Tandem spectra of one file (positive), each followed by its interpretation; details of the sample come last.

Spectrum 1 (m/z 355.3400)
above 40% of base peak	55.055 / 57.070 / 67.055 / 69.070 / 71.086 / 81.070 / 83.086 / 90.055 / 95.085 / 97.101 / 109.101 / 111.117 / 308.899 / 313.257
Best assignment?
By mass alone: 111.117 C8H15+, 109.101 C8H13+, 97.101 C7H13+, 95.085 C7H11+, 90.055 C3H8NO2+, 83.086 C6H11+, 81.070 C6H9+, 71.086 C5H11+, 69.070 C5H9+, 67.055 C5H7+, 57.070 C4H9+, 55.055 C4H7+. Elutes at 464 s.

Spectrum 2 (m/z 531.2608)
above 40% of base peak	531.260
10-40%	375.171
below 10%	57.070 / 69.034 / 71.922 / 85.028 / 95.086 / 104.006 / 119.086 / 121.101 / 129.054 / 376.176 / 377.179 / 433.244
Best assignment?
By mass alone: 129.054 C6H9O3+, 121.101 C9H13+, 119.086 C9H11+, 95.086 C7H11+, 85.028 C4H5O2+, 69.034 C4H5O+, 57.070 C4H9+. Elutes at 464 s.

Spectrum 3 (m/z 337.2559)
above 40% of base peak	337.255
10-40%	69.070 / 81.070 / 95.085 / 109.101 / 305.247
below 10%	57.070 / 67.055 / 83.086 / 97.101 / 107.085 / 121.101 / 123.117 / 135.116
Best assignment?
Formula candidates: C21H37OS+, score 0.87. Assuming C21H37OS+: peaks explained: 135.116 C10H15+, 123.117 C9H15+, 121.101 C9H13+, 109.101 C8H13+, 107.085 C8H11+, 97.101 C7H13+, 95.085 C7H11+, 83.086 C6H11+, 81.070 C6H9+, 69.070 C5H9+, 67.055 C5H7+, 57.070 C4H9+. Elutes at 465 s.

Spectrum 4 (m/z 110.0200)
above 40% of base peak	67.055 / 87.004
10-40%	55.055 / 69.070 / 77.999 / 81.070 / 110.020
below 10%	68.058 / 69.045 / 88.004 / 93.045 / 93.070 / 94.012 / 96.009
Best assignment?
No annotation. Elutes at 467 s.

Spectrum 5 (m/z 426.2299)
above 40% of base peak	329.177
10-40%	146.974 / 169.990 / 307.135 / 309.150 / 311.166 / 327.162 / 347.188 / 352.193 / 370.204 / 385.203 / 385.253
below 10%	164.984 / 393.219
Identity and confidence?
Not annotated. Elutes at 470 s.

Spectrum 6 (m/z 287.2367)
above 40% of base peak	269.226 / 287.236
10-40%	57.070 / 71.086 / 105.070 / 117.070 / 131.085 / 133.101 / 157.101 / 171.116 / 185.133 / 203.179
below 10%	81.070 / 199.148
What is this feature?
Ion C20H31O+, likely [M+H-H2O]+ of C20H32O2; structure open. Elutes at 473 s.
Peaks: 287.236 = precursor | 269.226 = C20H29+ | 203.179 = C15H23+ | 199.148 = C15H19+ | 185.133 = C14H17+ | 171.116 = C13H15+ | 157.101 = C12H13+ | 133.101 = C10H13+ | 131.085 = C10H11+ | 117.070 = C9H9+ | 105.070 = C8H9+ | 81.070 = C6H9+ | 71.086 = C5H11+ | 57.070 = C4H9+

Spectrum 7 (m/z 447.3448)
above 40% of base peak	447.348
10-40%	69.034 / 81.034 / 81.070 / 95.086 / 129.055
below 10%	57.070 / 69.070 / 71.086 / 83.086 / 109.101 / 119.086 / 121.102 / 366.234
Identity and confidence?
Formula candidates: C28H47O4+, score 0.85. Assuming C28H47O4+: peaks explained: 129.055 C6H9O3+, 121.102 C9H13+, 119.086 C9H11+, 109.101 C8H13+, 95.086 C7H11+, 83.086 C6H11+, 81.070 C6H9+, 81.034 C5H5O+, 71.086 C5H11+, 69.070 C5H9+, 69.034 C4H5O+, 57.070 C4H9+. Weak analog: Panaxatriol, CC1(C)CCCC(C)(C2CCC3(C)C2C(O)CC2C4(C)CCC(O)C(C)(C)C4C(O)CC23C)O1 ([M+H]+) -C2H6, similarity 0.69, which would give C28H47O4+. Elutes at 475 s.

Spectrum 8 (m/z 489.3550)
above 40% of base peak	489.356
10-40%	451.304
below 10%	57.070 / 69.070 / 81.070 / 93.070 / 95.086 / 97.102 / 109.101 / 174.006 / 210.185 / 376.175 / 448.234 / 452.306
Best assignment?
By mass alone: 109.101 C8H13+, 97.102 C7H13+, 95.086 C7H11+, 93.070 C7H9+, 81.070 C6H9+, 69.070 C5H9+, 57.070 C4H9+. Elutes at 476 s.

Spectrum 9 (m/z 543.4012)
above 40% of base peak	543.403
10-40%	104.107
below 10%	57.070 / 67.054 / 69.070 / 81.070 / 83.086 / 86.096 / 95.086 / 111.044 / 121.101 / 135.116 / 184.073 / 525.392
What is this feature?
Precursor loses H2O to 525.392. By mass alone: 135.116 C10H15+, 121.101 C9H13+, 111.044 C6H7O2+, 104.107 C5H14NO+, 95.086 C7H11+, 86.096 C5H12N+, 83.086 C6H11+, 81.070 C6H9+, 69.070 C5H9+, 67.054 C5H7+, 57.070 C4H9+. Elutes at 476 s.

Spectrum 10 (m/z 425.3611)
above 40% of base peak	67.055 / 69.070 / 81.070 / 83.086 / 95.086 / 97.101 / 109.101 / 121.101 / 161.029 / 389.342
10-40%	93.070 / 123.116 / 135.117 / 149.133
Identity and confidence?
Ion C26H49O4+, likely [M+H]+ of C26H48O4; structure open. Elutes at 476 s.
Peaks: 389.342 = C26H45O2+ | 149.133 = C11H17+ | 135.117 = C10H15+ | 123.116 = C9H15+ | 121.101 = C9H13+ | 109.101 = C8H13+ | 97.101 = C7H13+ | 95.086 = C7H11+ | 93.070 = C7H9+ | 83.086 = C6H11+ | 81.070 = C6H9+ | 69.070 = C5H9+ | 67.055 = C5H7+

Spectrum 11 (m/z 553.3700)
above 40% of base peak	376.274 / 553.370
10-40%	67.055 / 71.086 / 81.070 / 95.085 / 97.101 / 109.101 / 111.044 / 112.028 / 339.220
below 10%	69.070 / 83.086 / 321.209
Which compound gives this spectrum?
By mass alone: 111.044 C6H7O2+, 109.101 C8H13+, 97.101 C7H13+, 95.085 C7H11+, 83.086 C6H11+, 81.070 C6H9+, 71.086 C5H11+, 69.070 C5H9+, 67.055 C5H7+. Elutes at 477 s.

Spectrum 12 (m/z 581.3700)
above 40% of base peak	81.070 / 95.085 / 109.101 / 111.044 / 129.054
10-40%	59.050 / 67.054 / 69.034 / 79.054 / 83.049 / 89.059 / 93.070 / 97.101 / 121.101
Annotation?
By mass alone: 121.101 C9H13+, 111.044 C6H7O2+, 109.101 C8H13+, 97.101 C7H13+, 95.085 C7H11+, 93.070 C7H9+, 89.059 C4H9O2+, 83.049 C5H7O+, 81.070 C6H9+, 79.054 C6H7+, 69.034 C4H5O+, 67.054 C5H7+, 59.050 C3H7O+. Formula candidates: C32H53O9+, score 0.20. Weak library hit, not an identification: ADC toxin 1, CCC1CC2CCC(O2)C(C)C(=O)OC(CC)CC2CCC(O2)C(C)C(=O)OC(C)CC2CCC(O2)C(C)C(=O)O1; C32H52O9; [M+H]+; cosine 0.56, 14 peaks. Elutes at 477 s.

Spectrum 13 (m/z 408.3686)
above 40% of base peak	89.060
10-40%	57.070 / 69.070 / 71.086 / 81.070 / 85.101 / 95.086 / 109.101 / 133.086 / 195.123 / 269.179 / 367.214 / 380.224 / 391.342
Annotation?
Ion C22H50NO5+, likely [M+NH4]+ of C22H46O5; structure open. Likely class: Organooxygen compounds. Elutes at 479 s.
Peaks: 391.342 = C22H47O5+ | 195.123 = C8H19O5+ | 109.101 = C8H13+ | 95.086 = C7H11+ | 85.101 = C6H13+ | 81.070 = C6H9+ | 71.086 = C5H11+ | 69.070 = C5H9+ | 57.070 = C4H9+
Structure candidates for C22H46O5 [M+NH4]+, most likely first: 2-[2-[2-(2-tetradecoxyethoxy)ethoxy]ethoxy]ethanol, CCCCCCCCCCCCCCOCCOCCOCCOCCO 0.53 | not listed 0.47

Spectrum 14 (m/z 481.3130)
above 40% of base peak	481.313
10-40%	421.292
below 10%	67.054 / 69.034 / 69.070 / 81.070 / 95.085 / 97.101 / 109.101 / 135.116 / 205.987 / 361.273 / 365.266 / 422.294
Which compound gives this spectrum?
Tentatively CCCCCCCCCCCCCCCC(CC(=O)OC(CO)COC(C)=O)OC(C)=O or a related isomer (C25H46O7, [M+Na]+). Elutes at 480 s.
Peaks: 481.313 = precursor | 421.292 = C23H42NaO5+ | 365.266 = C20H38NaO4+ | 95.085 = C7H11+
Structure candidates for C25H46O7 [M+Na]+, most likely first: CCCCCCCCCCCCCCCC(CC(=O)OC(CO)COC(C)=O)OC(C)=O 0.16 | not listed 0.84

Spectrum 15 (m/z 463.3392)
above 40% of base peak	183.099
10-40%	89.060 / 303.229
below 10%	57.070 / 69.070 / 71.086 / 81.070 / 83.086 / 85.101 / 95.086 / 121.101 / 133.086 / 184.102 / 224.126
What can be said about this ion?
By mass alone: 89.060 C4H9O2+, 57.070 C4H9+. Elutes at 482 s.

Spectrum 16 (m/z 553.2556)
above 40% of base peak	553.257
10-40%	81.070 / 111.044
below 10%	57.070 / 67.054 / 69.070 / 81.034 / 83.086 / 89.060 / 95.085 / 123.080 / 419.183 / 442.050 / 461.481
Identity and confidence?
By mass alone: 123.080 C8H11O+, 111.044 C6H7O2+, 95.085 C7H11+, 89.060 C4H9O2+, 83.086 C6H11+, 81.070 C6H9+, 81.034 C5H5O+, 69.070 C5H9+, 67.054 C5H7+, 57.070 C4H9+. Formula candidates: C28H42O9P+, score 0.18. Elutes at 484 s.

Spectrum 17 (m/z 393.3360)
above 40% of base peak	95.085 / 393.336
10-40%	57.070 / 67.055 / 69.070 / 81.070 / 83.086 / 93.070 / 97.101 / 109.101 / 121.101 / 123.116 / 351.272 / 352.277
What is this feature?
Tentatively the lipid MG 22:2 (C25H46O4, [M+H-H2O]+). Elutes at 485 s.
Peaks: 393.336 = precursor | 123.116 = C9H15+ | 121.101 = C9H13+ | 109.101 = C8H13+ | 97.101 = C7H13+ | 95.085 = C7H11+ | 93.070 = C7H9+ | 83.086 = C6H11+ | 81.070 = C6H9+ | 69.070 = C5H9+ | 67.055 = C5H7+ | 57.070 = C4H9+

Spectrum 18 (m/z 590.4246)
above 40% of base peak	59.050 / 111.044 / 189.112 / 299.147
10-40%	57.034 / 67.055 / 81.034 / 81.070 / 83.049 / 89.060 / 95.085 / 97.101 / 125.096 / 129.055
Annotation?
By mass alone: 129.055 C6H9O3+, 125.096 C8H13O+, 111.044 C6H7O2+, 97.101 C7H13+, 95.085 C7H11+, 89.060 C4H9O2+, 83.049 C5H7O+, 81.070 C6H9+, 81.034 C5H5O+, 67.055 C5H7+, 59.050 C3H7O+, 57.034 C3H5O+. Elutes at 486 s.

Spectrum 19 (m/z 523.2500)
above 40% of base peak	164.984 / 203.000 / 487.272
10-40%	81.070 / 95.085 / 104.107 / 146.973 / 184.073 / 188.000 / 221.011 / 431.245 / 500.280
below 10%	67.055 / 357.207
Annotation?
By mass alone: 104.107 C5H14NO+, 95.085 C7H11+, 81.070 C6H9+, 67.055 C5H7+. Elutes at 487 s.

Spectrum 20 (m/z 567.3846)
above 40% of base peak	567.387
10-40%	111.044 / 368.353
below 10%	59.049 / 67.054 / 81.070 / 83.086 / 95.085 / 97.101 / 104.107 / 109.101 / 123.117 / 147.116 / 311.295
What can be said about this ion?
By mass alone: 147.116 C11H15+, 123.117 C9H15+, 111.044 C6H7O2+, 109.101 C8H13+, 104.107 C5H14NO+, 97.101 C7H13+, 95.085 C7H11+, 83.086 C6H11+, 81.070 C6H9+, 67.054 C5H7+, 59.049 C3H7O+. Formula candidates: C27H55N2O10+, score 0.29. Elutes at 487 s.

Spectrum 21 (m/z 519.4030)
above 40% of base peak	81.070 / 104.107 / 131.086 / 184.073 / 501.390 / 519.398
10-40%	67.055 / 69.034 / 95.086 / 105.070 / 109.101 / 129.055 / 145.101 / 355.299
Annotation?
By mass alone: 145.101 C11H13+, 131.086 C10H11+, 129.055 C6H9O3+, 109.101 C8H13+, 105.070 C8H9+, 104.107 C5H14NO+, 95.086 C7H11+, 81.070 C6H9+, 69.034 C4H5O+, 67.055 C5H7+. Elutes at 488 s.

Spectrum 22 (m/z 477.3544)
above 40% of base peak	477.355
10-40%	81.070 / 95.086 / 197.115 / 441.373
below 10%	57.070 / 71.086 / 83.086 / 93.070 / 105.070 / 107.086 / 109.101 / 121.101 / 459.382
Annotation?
By mass alone: 121.101 C9H13+, 109.101 C8H13+, 107.086 C8H11+, 105.070 C8H9+, 95.086 C7H11+, 93.070 C7H9+, 83.086 C6H11+, 81.070 C6H9+, 71.086 C5H11+, 57.070 C4H9+. Elutes at 490 s.

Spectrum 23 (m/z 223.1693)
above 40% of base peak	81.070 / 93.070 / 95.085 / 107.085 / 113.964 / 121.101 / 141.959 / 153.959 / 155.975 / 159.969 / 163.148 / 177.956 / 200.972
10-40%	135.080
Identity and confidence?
Ion formula probably C14H23O2+. Elutes at 490 s.

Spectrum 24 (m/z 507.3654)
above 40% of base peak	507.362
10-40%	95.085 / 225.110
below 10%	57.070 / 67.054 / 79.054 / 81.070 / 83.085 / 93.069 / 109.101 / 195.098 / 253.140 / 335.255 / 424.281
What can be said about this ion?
By mass alone: 109.101 C8H13+, 95.085 C7H11+, 93.069 C7H9+, 83.085 C6H11+, 81.070 C6H9+, 79.054 C6H7+, 67.054 C5H7+, 57.070 C4H9+. Formula candidates: C28H52NaO6+, score 0.09. Elutes at 491 s.

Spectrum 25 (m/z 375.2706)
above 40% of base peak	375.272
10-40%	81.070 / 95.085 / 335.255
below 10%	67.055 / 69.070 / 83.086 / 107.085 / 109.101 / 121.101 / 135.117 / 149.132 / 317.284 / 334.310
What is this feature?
By mass alone: 149.132 C11H17+, 135.117 C10H15+, 121.101 C9H13+, 109.101 C8H13+, 107.085 C8H11+, 95.085 C7H11+, 83.086 C6H11+, 81.070 C6H9+, 69.070 C5H9+, 67.055 C5H7+. Elutes at 492 s.

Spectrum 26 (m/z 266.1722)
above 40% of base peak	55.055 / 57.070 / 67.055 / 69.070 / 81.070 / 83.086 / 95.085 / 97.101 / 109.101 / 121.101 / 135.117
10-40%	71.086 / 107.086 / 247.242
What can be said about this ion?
Ion formula probably C13H25NNaO3+. Another ion of the same compound would help confirm this. Elutes at 493 s.
Peaks: 135.117 = C10H15+ | 121.101 = C9H13+ | 109.101 = C8H13+ | 107.086 = C8H11+ | 97.101 = C7H13+ | 95.085 = C7H11+ | 83.086 = C6H11+ | 81.070 = C6H9+ | 71.086 = C5H11+ | 69.070 = C5H9+ | 67.055 = C5H7+ | 57.070 = C4H9+ | 55.055 = C4H7+

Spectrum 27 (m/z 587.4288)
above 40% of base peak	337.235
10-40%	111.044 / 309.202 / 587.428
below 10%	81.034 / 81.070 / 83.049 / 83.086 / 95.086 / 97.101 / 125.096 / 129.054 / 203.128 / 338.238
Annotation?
By mass alone: 129.054 C6H9O3+, 125.096 C8H13O+, 111.044 C6H7O2+, 97.101 C7H13+, 95.086 C7H11+, 83.086 C6H11+, 83.049 C5H7O+, 81.070 C6H9+, 81.034 C5H5O+. Formula candidates: C34H60NaO6+, score 0.09. Elutes at 494 s.

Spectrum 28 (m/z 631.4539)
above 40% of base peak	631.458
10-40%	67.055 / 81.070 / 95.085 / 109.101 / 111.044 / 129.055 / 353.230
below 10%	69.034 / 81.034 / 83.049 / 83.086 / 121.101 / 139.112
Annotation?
Ion formula probably C36H64NaO7+. This scan alone may not settle the call. Elutes at 495 s.
Peaks: 631.458 = precursor | 353.230 = C18H34NaO5+ | 139.112 = C9H15O+ | 129.055 = C6H9O3+ | 121.101 = C9H13+ | 111.044 = C6H7O2+ | 109.101 = C8H13+ | 95.085 = C7H11+ | 83.086 = C6H11+ | 83.049 = C5H7O+ | 81.070 = C6H9+ | 81.034 = C5H5O+ | 69.034 = C4H5O+ | 67.055 = C5H7+

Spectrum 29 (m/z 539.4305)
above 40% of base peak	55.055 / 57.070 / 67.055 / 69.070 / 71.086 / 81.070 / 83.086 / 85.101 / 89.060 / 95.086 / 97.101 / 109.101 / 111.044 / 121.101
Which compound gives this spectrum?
Ion C32H59O6+, likely [M+H]+ of C32H58O6; structure open. Another ion of the same compound would help confirm this. Elutes at 497 s.
Peaks: 121.101 = C9H13+ | 111.044 = C6H7O2+ | 109.101 = C8H13+ | 97.101 = C7H13+ | 95.086 = C7H11+ | 85.101 = C6H13+ | 83.086 = C6H11+ | 81.070 = C6H9+ | 71.086 = C5H11+ | 69.070 = C5H9+ | 67.055 = C5H7+ | 57.070 = C4H9+ | 55.055 = C4H7+

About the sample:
Organism: Mus musculus
MS platform: Q Exactive
Sample: material: serum; treatment: sleep deprivation; extract: methanol-water (4:1); strain: C57BL/6N; method: C18 reverse phase, positive mode, Q Exactive
Data set: ONR Primary - plasma
